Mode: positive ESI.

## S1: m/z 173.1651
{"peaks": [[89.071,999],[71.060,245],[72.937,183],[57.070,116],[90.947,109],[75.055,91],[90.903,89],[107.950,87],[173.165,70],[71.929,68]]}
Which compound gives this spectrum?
Best ion formula, uncertain: C9H21N2O+. RT 5.3 min.
Peak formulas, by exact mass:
57.070: C4H9+
71.060: C3H7N2+
75.055: C2H7N2O+
89.071: C3H9N2O+
173.165: precursor

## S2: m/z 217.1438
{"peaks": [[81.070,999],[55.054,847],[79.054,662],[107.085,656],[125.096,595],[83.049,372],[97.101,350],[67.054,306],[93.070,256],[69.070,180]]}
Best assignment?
Tentatively the lipid MG 8:0;O (C11H22O5, [M+H-H2O]+). RT 5.0 min.
Peak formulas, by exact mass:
55.054: C4H7+
67.054: C5H7+
69.070: C5H9+
79.054: C6H7+
81.070: C6H9+
83.049: C5H7O+
93.070: C7H9+
97.101: C7H13+
107.085: C8H11+
125.096: C8H13O+

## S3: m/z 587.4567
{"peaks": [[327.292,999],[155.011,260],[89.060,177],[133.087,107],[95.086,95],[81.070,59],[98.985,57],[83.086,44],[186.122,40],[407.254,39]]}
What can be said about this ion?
By mass alone: 95.086 C7H11+, 89.060 C4H9O2+, 81.070 C6H9+. Formula: undetermined. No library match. RT 9.6 min.

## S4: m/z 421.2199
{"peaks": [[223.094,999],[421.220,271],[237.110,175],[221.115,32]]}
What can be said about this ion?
[M+Na]+ of C21H34O7; best candidate, uncertain: CCC(CC1CCC(C(C)C(=O)O)O1)OC(=O)C(C)C1CCC(CC(C)=O)O1. RT 8.6 min.
Peak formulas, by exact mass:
223.094: C10H16NaO4+
237.110: C11H18NaO4+
421.220: precursor
Chance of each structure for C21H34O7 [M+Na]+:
CCC(CC1CCC(C(C)C(=O)O)O1)OC(=O)C(C)C1CCC(CC(C)=O)O1 (0.51)
not listed (0.49)

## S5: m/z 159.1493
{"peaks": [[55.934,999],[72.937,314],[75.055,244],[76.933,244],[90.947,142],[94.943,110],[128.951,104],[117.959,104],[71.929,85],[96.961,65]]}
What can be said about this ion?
Likely formula C8H18N2O ([M+H]+, ion C8H19N2O+). Some main peaks are unassigned, so the spectrum may be mixed. RT 5.2 min.

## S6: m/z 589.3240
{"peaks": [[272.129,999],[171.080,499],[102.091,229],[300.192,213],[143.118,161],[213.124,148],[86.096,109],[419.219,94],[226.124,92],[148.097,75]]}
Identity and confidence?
By mass alone: 148.097 C6H14NO3+, 143.118 C7H15N2O+, 102.091 C5H12NO+, 86.096 C5H12N+. Formula: undetermined. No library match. RT 7.1 min.

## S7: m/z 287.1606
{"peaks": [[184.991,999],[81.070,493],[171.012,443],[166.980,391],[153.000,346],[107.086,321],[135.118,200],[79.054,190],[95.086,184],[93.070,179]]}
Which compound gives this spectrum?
By mass alone: 95.086 C7H11+, 93.070 C7H9+, 81.070 C6H9+, 79.054 C6H7+. Formula: undetermined. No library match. RT 5.0 min.

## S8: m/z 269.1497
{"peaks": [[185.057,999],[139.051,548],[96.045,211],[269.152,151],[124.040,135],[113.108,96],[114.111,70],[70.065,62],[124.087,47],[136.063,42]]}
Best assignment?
By mass alone: 96.045 C5H6NO+, 70.065 C4H8N+. Formula: undetermined. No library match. RT 5.9 min.

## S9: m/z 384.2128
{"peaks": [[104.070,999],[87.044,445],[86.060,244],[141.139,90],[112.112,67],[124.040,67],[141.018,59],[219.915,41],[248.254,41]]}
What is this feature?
Ranked ion formulas (unconfirmed): C18H30N3O6+ (89% of fragment height). Top candidate: [M+H]+ of C18H29N3O6. Assuming C18H30N3O6+: assigned ions: 141.139 C8H17N2+, 141.018 C6H5O4+, 124.040 C6H6NO2+, 112.112 C7H14N+, 104.070 C4H10NO2+, 87.044 C4H7O2+, 86.060 C4H8NO+. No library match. RT 6.0 min.

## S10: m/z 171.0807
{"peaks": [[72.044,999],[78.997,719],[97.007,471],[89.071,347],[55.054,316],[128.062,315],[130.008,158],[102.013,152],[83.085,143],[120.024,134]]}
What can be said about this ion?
Formula: undetermined. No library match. RT 6.4 min.

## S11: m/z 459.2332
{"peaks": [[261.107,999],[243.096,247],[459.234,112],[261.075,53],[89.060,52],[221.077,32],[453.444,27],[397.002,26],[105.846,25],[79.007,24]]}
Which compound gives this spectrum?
By mass alone: 89.060 C4H9O2+. Ranked ion formulas (unconfirmed): C21H35N2O9+ (69% of fragment height). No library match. RT 9.0 min.

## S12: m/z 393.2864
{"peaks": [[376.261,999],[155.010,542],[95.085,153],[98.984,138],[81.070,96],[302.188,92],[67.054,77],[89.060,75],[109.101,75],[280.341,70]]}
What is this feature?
Composition C21H37N4O3+; not identified further. A better scan would help confirm this. RT 8.9 min.

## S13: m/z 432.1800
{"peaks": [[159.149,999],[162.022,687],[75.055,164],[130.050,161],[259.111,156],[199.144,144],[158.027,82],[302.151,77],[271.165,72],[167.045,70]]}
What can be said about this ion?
Ranked ion formulas (unconfirmed): C18H30N3O7S+ (89% of fragment height). Top candidate: [M+H]+ of C18H29N3O7S. Assuming C18H30N3O7S+: fragment formulas: 271.165 C13H23N2O4+, 259.111 C11H19N2O3S+, 199.144 C10H19N2O2+, 167.045 C7H7N2O3+, 162.022 C5H8NO3S+, 159.149 C8H19N2O+, 158.027 C6H8NO2S+, 130.050 C5H8NO3+, 75.055 C2H7N2O+. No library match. RT 5.2 min.

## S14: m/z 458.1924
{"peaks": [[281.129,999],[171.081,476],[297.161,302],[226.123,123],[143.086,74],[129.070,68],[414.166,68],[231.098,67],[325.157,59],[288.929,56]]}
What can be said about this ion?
By mass alone: 143.086 C11H11+, 129.070 C10H9+. Ranked ion formulas (unconfirmed): C21H33NO8P+ (83% of fragment height). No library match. RT 6.4 min.

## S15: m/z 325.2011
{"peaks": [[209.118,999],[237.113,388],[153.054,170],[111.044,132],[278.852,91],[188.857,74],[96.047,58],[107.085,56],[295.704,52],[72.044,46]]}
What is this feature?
Likely formula C18H28O5 ([M+H]+, ion C18H29O5+). RT 9.7 min.
Peak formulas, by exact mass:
107.085: C8H11+
111.044: C6H7O2+
153.054: C8H9O3+
209.118: C12H17O3+

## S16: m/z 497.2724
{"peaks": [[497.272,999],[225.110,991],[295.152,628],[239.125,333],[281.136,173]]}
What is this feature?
Ranked ion formulas (unconfirmed): C24H42NaO9+ (97% of fragment height). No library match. RT 7.9 min.

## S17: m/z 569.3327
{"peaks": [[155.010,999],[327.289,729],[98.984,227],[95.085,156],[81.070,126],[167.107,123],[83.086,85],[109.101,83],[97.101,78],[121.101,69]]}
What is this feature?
Best ion formula, uncertain: C30H49O10+. Another ion of the same compound would help confirm this. Some main peaks are unassigned, so the spectrum may be mixed. RT 9.6 min.

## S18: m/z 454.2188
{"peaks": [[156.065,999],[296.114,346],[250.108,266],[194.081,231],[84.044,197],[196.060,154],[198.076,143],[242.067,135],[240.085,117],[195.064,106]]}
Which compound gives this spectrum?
By mass alone: 156.065 C7H10NO3+, 84.044 C4H6NO+. Formula: undetermined. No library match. RT 7.4 min.

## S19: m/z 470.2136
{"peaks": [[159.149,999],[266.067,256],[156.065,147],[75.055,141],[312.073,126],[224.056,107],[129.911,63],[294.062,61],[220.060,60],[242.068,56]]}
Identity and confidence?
By mass alone: 159.149 C8H19N2O+, 156.065 C7H10NO3+, 75.055 C2H7N2O+. Formula: undetermined. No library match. RT 5.3 min.

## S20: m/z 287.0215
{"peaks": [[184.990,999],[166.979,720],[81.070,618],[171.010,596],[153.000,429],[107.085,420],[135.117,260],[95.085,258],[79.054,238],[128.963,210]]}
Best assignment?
Ranked ion formulas (unconfirmed): C11H11O7S+ (66% of fragment height). Top candidate: [M+H]+ of C11H10O7S. Assuming C11H11O7S+: fragments: 184.990 C7H5O4S+, 171.010 C7H7O3S+, 153.000 C7H5O2S+, 128.963 C4HO3S+, 107.085 C8H11+, 79.054 C6H7+. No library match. RT 5.0 min.

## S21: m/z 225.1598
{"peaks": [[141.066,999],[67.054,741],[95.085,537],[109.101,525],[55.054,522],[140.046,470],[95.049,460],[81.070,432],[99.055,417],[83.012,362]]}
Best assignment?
Likely formula C12H20N2O2 ([M+H]+, ion C12H21N2O2+). RT 8.7 min.
Peak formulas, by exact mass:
55.054: C4H7+
67.054: C5H7+
81.070: C6H9+
83.012: C4H3O2+
95.049: C6H7O+
95.085: C7H11+
99.055: C4H7N2O+
109.101: C8H13+
141.066: C6H9N2O2+

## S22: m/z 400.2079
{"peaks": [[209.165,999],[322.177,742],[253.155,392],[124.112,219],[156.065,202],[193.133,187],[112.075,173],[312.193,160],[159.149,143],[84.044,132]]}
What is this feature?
By mass alone: 159.149 C8H19N2O+, 156.065 C7H10NO3+, 124.112 C8H14N+, 112.075 C6H10NO+, 84.044 C4H6NO+. Ranked ion formulas (unconfirmed): C18H30N3O7+ (91% of fragment height). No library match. RT 6.0 min.

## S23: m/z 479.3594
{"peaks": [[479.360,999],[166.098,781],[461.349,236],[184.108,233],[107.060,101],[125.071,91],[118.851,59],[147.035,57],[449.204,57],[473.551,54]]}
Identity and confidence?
Best ion formula, uncertain: C26H47N4O4+. RT 6.7 min.
Peak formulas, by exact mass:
107.060: C6H7N2+
125.071: C6H9N2O+
166.098: C8H12N3O+
184.108: C8H14N3O2+
461.349: C26H45N4O3+
479.360: precursor

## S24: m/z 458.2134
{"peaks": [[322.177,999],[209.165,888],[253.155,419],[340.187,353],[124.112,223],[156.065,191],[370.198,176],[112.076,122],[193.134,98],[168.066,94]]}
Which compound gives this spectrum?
Ranked ion formulas (unconfirmed): C20H32N3O9+ (91% of fragment height). Top candidate: [M+H]+ of C20H31N3O9. Assuming C20H32N3O9+: peaks explained: 340.187 C16H26N3O5+, 322.177 C16H24N3O4+, 253.155 C13H21N2O3+, 209.165 C12H21N2O+, 193.134 C11H17N2O+, 168.066 C8H10NO3+, 156.065 C7H10NO3+, 124.112 C8H14N+, 112.076 C6H10NO+. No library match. RT 5.7 min.

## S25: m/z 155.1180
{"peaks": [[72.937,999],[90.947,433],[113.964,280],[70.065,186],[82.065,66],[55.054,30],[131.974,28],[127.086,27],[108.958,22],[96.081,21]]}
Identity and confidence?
Best ion formula, uncertain: C8H15N2O+. Some main peaks are unassigned, so the spectrum may be mixed. RT 5.4 min.

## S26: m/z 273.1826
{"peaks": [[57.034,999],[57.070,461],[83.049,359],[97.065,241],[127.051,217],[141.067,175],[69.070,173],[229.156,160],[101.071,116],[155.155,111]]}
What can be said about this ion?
Best ion formula, uncertain: C16H26NaO2+. Another ion of the same compound would help confirm this. RT 6.3 min.
Peak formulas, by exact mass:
57.034: C3H5O+
57.070: C4H9+
69.070: C5H9+
83.049: C5H7O+
97.065: C6H9O+
229.156: C14H22NaO+

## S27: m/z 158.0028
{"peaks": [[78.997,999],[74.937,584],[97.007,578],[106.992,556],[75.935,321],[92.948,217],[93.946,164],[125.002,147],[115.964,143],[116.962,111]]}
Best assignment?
Formula: undetermined. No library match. RT 7.8 min.

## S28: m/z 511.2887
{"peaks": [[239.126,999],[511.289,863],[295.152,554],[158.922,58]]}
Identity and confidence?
Best ion formula, uncertain: C25H44NaO9+. RT 8.5 min.
Peak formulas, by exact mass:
239.126: C11H20NaO4+
295.152: C14H24NaO5+
511.289: precursor

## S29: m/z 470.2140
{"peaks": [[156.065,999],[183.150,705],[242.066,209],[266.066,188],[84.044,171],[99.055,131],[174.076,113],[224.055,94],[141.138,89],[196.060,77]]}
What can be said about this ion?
By mass alone: 156.065 C7H10NO3+, 141.138 C8H17N2+, 99.055 C4H7N2O+, 84.044 C4H6NO+. Ranked ion formulas (unconfirmed): C21H32N3O9+ (89% of fragment height). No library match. RT 6.6 min.

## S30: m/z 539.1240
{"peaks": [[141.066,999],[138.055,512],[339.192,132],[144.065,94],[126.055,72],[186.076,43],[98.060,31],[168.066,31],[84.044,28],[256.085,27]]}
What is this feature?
By mass alone: 144.065 C6H10NO3+, 141.066 C6H9N2O2+, 138.055 C7H8NO2+, 126.055 C6H8NO2+. Formula: undetermined. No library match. RT 6.8 min.

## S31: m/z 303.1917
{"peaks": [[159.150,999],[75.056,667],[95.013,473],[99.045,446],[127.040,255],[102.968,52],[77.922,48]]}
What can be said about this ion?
Best ion formula, uncertain: C14H27N2O5+. RT 6.1 min.
Peak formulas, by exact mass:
75.056: C2H7N2O+
95.013: C5H3O2+
99.045: C5H7O2+
127.040: C6H7O3+

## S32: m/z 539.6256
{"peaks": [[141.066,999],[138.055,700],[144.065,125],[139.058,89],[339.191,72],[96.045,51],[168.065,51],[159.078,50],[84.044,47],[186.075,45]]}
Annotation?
By mass alone: 144.065 C6H10NO3+, 141.066 C6H9N2O2+, 138.055 C7H8NO2+, 96.045 C5H6NO+. Formula: undetermined. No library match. RT 6.8 min.

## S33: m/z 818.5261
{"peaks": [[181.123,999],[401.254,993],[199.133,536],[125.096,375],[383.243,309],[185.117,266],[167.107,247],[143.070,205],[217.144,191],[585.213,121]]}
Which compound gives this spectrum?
Best ion formula, uncertain: C42H76NO14+. RT 8.5 min.
Peak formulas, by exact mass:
125.096: C8H13O+
143.070: C7H11O3+
167.107: C10H15O2+
181.123: C11H17O2+
185.117: C10H17O3+
199.133: C11H19O3+
217.144: C11H21O4+
383.243: C21H35O6+
401.254: C21H37O7+

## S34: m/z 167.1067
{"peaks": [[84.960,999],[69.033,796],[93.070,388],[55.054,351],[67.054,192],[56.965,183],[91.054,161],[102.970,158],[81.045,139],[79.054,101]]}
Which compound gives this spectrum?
Composition C10H15O2+; not identified further. RT 8.5 min.
Peak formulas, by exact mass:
55.054: C4H7+
67.054: C5H7+
69.033: C4H5O+
79.054: C6H7+
91.054: C7H7+
93.070: C7H9+

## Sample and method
Organism or sample type: Amycolatopsis japonicum
Acquired on: Orbitrap ID-X
Preparation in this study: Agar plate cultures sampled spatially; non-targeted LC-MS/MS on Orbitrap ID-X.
Setting: agar plate
Data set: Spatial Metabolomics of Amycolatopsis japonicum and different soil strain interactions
